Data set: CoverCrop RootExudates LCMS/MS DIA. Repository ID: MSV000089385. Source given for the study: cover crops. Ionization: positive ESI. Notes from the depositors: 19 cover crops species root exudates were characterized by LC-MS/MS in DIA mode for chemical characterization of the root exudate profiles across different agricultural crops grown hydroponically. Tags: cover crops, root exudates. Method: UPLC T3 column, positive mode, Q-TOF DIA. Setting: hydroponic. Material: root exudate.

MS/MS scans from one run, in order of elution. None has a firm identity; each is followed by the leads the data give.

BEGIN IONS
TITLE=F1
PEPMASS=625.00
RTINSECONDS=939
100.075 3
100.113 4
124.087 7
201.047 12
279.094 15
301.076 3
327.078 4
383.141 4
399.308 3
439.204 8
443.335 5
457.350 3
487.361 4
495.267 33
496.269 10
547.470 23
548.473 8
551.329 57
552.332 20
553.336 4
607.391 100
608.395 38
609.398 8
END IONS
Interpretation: Reads as siloxane background ion. This scan alone may not settle the call. Confidence 0.93.

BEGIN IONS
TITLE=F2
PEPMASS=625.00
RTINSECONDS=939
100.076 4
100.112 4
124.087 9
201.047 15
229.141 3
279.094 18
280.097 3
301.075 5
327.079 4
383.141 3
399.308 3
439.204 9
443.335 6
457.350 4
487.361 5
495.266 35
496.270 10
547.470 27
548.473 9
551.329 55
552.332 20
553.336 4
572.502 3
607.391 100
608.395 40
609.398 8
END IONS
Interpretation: Reads as siloxane background ion. This scan alone may not settle the call. Confidence 0.93.

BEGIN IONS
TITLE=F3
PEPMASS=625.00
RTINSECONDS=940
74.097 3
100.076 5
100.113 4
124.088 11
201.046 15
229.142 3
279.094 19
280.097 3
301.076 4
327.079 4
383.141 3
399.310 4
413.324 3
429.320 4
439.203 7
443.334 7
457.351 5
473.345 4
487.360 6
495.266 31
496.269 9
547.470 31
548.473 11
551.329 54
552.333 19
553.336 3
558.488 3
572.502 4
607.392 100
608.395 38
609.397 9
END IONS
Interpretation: Reads as siloxane background ion. This scan alone may not settle the call. Confidence 0.93.

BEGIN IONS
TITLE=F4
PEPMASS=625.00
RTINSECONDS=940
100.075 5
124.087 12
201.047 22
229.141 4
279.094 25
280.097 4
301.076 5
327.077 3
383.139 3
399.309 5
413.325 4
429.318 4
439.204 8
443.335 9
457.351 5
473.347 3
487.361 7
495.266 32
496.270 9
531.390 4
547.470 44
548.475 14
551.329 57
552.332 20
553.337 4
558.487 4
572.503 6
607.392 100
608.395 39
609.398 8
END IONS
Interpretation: Reads as siloxane background ion. This scan alone may not settle the call. Confidence 0.93.

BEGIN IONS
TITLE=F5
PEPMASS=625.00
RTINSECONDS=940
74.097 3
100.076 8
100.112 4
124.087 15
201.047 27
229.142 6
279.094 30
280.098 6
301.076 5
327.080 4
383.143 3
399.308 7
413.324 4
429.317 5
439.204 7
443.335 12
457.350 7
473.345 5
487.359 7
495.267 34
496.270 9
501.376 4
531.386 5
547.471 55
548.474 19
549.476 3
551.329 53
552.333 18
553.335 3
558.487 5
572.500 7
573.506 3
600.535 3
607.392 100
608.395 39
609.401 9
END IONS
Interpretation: Reads as siloxane background ion. This scan alone may not settle the call. Confidence 0.93.

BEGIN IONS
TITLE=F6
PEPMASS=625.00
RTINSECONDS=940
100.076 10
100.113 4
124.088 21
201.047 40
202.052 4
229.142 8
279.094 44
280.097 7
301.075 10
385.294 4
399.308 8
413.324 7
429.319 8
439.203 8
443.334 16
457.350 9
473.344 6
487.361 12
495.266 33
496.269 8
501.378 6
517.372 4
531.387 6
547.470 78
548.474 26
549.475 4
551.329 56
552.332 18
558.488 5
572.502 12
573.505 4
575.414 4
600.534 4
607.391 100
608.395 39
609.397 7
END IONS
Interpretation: Reads as siloxane background ion. This scan alone may not settle the call. Confidence 0.93.

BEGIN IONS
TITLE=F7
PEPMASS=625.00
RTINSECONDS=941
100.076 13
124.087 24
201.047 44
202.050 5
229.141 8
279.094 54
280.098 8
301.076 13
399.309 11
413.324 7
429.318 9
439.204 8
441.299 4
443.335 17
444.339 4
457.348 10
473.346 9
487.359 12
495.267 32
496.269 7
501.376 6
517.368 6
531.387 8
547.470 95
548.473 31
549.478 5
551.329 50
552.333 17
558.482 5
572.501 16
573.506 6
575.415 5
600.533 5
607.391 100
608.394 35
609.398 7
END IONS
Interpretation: Reads as siloxane background ion. This scan alone may not settle the call. Confidence 0.93.

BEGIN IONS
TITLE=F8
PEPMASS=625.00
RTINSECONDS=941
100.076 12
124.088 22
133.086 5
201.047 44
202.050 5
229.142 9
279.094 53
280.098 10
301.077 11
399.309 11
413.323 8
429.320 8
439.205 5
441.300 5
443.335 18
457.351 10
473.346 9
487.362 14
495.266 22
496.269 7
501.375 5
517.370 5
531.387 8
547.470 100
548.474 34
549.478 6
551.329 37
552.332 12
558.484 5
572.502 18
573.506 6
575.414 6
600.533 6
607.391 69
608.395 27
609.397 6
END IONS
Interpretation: Reads as siloxane background ion. This scan alone may not settle the call. Confidence 0.93.

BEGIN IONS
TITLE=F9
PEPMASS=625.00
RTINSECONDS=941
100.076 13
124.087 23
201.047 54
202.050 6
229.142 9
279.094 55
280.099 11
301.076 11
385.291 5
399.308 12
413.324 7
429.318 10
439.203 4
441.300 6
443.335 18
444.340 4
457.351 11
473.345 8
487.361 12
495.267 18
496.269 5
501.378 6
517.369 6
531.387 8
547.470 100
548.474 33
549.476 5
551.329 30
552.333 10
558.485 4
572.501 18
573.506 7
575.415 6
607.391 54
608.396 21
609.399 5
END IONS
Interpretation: Reads as siloxane background ion. This scan alone may not settle the call. Confidence 0.93.

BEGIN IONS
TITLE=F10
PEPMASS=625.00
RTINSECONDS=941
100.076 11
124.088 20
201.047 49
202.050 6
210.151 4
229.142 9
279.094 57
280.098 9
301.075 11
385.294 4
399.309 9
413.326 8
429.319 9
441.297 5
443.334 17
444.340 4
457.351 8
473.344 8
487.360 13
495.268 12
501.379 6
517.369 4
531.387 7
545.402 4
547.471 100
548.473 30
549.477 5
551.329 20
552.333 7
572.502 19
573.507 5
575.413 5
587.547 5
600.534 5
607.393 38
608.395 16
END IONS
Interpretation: Reads as siloxane background ion. This scan alone may not settle the call. Confidence 0.93.

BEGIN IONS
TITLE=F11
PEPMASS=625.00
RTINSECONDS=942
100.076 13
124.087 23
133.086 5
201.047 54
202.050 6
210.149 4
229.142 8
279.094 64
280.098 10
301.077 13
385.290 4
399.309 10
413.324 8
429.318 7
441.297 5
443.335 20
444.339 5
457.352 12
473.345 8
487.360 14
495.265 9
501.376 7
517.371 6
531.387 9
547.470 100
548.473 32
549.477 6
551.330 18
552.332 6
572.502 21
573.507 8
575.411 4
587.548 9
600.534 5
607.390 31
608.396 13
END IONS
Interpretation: Reads as siloxane background ion. This scan alone may not settle the call. Confidence 0.93.

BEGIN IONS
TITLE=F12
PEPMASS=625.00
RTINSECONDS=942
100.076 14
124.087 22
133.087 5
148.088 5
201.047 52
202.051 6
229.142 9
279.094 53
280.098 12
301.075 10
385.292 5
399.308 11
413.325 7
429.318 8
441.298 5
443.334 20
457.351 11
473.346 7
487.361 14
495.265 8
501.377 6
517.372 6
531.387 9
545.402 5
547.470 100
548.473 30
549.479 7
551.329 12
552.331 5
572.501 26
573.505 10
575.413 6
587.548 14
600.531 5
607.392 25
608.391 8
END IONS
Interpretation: Reads as siloxane background ion. This scan alone may not settle the call. Confidence 0.93.

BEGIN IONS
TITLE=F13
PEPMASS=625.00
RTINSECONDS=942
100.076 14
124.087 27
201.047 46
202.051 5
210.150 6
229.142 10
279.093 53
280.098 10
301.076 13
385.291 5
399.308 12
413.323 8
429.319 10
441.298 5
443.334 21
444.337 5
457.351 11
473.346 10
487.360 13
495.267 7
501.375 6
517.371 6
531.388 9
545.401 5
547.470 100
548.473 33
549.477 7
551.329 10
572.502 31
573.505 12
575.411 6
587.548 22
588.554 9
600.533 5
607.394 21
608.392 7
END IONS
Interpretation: Reads as siloxane background ion. This scan alone may not settle the call. Confidence 0.93.

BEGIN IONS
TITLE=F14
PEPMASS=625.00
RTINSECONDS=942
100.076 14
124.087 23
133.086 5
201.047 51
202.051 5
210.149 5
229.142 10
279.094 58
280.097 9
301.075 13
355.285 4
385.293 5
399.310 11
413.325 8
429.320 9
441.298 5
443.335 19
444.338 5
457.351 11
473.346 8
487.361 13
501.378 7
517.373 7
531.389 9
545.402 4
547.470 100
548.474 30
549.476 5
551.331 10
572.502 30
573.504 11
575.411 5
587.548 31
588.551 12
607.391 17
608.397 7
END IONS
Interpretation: Reads as siloxane background ion. This scan alone may not settle the call. Confidence 0.93.

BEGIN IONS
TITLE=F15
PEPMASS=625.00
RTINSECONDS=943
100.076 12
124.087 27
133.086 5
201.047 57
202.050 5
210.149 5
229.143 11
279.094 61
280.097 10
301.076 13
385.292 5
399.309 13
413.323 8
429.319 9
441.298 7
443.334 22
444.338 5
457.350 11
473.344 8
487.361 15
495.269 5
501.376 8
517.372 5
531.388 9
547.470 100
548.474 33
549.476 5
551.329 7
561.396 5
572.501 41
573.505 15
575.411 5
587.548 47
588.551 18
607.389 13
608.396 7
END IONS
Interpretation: Reads as siloxane background ion. This scan alone may not settle the call. Confidence 0.93.
